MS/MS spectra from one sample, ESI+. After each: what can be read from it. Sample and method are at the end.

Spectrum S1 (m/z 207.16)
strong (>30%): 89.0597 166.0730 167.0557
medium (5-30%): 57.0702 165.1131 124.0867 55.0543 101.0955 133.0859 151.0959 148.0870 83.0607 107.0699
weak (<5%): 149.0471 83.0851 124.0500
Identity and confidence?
Low-mass fragments fit 165.1131 C8H13N4+, 148.0870 C8H10N3+, 133.0859 C6H13O3+, 124.0867 C6H10N3+, 107.0699 C4H11O3+, 89.0597 C4H9O2+, 83.0607 C4H7N2+, 57.0702 C4H9+. No confident formula. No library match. RT 8.7 min.

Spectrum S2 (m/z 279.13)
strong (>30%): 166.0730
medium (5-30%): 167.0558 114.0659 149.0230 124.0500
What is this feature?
Low-mass fragments fit 114.0659 C4H8N3O+. No confident formula. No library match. RT 8.7 min.

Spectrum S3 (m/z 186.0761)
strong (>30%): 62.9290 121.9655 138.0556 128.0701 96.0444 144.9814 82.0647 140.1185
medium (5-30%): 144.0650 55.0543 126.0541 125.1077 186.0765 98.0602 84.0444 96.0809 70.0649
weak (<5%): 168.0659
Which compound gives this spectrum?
Low-mass fragments fit 128.0701 C6H10NO2+, 98.0602 C5H8NO+, 96.0809 C6H10N+, 96.0444 C5H6NO+, 84.0444 C4H6NO+, 82.0647 C5H8N+, 70.0649 C4H8N+, 55.0543 C4H7+. No confident formula. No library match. RT 8.7 min.

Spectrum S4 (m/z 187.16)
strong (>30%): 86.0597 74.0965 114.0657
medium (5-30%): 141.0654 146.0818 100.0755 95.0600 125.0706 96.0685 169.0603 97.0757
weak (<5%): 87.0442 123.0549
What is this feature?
No confident formula. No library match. RT 8.7 min.

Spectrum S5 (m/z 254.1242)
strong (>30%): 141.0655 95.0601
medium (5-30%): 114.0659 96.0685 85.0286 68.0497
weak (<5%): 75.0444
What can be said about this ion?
Low-mass fragments fit 141.0655 C6H9N2O2+, 114.0659 C4H8N3O+, 95.0601 C5H7N2+. No confident formula. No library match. RT 8.7 min.

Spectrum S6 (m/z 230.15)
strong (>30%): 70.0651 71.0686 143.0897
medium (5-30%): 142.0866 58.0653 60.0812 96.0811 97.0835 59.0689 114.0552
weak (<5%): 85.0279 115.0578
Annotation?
Low-mass fragments fit 142.0866 C7H12NO2+, 114.0552 C5H8NO2+, 96.0811 C6H10N+, 70.0651 C4H8N+, 60.0812 C3H10N+, 58.0653 C3H8N+. No confident formula. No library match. RT 8.7 min.

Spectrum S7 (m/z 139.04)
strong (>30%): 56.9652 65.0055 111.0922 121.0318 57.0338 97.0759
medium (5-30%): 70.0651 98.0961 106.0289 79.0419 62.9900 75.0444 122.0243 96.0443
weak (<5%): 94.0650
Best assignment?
Low-mass fragments fit 75.0444 C3H7O2+, 57.0338 C3H5O+. No confident formula. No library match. RT 8.7 min.

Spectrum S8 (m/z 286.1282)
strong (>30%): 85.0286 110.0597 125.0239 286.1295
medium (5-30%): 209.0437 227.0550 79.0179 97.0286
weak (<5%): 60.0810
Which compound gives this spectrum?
Low-mass fragments fit 110.0597 C6H8NO+, 97.0286 C5H5O2+, 85.0286 C4H5O2+, 79.0179 C5H3O+. No confident formula. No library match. RT 8.7 min.

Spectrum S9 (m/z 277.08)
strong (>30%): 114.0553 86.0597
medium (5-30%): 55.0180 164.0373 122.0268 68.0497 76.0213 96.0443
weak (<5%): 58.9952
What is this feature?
Low-mass fragments fit 114.0553 C5H8NO2+, 96.0443 C5H6NO+, 86.0597 C4H8NO+, 68.0497 C4H6N+, 55.0180 C3H3O+. No confident formula. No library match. RT 8.7 min.

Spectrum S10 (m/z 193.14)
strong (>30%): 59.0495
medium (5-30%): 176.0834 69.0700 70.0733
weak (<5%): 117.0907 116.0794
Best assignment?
No confident formula. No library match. RT 8.7 min.

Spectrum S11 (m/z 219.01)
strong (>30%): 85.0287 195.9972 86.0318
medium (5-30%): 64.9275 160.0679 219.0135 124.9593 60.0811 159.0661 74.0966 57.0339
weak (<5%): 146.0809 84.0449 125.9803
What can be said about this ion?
No confident formula. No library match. RT 8.8 min.

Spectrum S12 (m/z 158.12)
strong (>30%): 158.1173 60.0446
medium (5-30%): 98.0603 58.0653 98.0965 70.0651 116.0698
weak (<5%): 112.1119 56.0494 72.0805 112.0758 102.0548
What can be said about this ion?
No confident formula. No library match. RT 8.8 min.

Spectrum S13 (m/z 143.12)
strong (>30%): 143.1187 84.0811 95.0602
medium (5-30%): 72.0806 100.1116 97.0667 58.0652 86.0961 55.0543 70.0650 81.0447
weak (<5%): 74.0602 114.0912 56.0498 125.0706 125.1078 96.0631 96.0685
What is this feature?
Low-mass fragments fit 125.1078 C7H13N2+, 84.0811 C5H10N+, 74.0602 C3H8NO+, 58.0652 C3H8N+, 56.0498 C3H6N+. No confident formula. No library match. RT 8.8 min.

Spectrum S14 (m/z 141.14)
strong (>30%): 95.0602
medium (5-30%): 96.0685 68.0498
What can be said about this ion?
Low-mass fragments fit 68.0498 C4H6N+. No confident formula. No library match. RT 8.8 min.

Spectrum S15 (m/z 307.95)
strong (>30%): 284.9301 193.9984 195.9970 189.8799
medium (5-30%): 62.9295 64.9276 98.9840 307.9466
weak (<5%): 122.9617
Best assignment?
Likely inorganic or metal-containing ion. RT 8.8 min.

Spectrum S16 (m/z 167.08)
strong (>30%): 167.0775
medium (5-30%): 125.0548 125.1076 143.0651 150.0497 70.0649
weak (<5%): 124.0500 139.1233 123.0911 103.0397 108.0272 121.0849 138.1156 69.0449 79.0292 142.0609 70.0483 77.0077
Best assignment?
Low-mass fragments fit 79.0292 C4H3N2+, 70.0649 C4H8N+, 69.0449 C3H5N2+. No confident formula. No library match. RT 8.8 min.

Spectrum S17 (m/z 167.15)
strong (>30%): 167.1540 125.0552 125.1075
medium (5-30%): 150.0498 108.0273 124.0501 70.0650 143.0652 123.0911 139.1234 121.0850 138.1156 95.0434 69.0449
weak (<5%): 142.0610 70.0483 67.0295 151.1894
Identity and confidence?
No confident formula. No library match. RT 8.8 min.

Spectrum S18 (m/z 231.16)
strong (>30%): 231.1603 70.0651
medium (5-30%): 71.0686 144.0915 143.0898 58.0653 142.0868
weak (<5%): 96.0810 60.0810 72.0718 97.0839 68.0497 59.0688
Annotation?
Low-mass fragments fit 96.0810 C6H10N+, 70.0651 C4H8N+, 68.0497 C4H6N+, 60.0810 C3H10N+, 58.0653 C3H8N+. No confident formula. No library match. RT 8.8 min.

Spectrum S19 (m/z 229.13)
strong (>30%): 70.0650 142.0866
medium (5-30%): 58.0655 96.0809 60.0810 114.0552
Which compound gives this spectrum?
Low-mass fragments fit 142.0866 C7H12NO2+, 114.0552 C5H8NO2+, 96.0809 C6H10N+, 70.0650 C4H8N+, 60.0810 C3H10N+, 58.0655 C3H8N+. No confident formula. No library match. RT 8.8 min.

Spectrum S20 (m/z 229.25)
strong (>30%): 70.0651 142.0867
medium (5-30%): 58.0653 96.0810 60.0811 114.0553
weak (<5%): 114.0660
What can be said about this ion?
No confident formula. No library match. RT 8.8 min.

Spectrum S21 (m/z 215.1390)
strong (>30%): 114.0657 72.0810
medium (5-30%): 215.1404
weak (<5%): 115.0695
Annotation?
Low-mass fragments fit 72.0810 C4H10N+. No confident formula. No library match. RT 8.9 min.

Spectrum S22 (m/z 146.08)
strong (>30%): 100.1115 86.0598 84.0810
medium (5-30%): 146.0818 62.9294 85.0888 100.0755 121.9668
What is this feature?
Low-mass fragments fit 100.0755 C5H10NO+, 86.0598 C4H8NO+, 84.0810 C5H10N+. No confident formula. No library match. RT 8.9 min.

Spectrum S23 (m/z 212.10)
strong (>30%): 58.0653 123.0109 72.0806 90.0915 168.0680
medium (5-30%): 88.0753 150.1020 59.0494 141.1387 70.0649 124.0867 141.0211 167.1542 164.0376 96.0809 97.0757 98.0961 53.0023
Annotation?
Low-mass fragments fit 97.0757 C5H9N2+, 90.0915 C4H12NO+, 88.0753 C4H10NO+, 72.0806 C4H10N+, 70.0649 C4H8N+, 59.0494 C3H7O+, 58.0653 C3H8N+. No confident formula. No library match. RT 8.9 min.

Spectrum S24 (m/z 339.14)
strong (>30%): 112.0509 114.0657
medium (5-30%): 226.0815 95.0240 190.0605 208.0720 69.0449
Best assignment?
Low-mass fragments fit 112.0509 C4H6N3O+, 95.0240 C4H3N2O+, 69.0449 C3H5N2+. No confident formula. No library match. RT 8.9 min.

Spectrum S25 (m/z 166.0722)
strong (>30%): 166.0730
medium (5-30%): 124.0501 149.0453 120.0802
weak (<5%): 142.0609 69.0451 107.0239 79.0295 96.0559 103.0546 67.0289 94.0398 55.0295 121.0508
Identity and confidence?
Low-mass fragments fit 149.0453 C6H5N4O+, 124.0501 C5H6N3O+, 96.0559 C4H6N3+, 94.0398 C4H4N3+, 69.0451 C3H5N2+, 67.0289 C3H3N2+, 55.0295 C2H3N2+. No confident formula. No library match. RT 8.9 min.

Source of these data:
Source: Homo sapiens
Acquired on: Q Exactive
Method: pHILIC, Q Exactive, positive mode MS/MS
Extract: chloroform/methanol/water (1:3:1)
Material: urine
Smoking: ExSmoker
Clinical group: resistant hypertension patients
Data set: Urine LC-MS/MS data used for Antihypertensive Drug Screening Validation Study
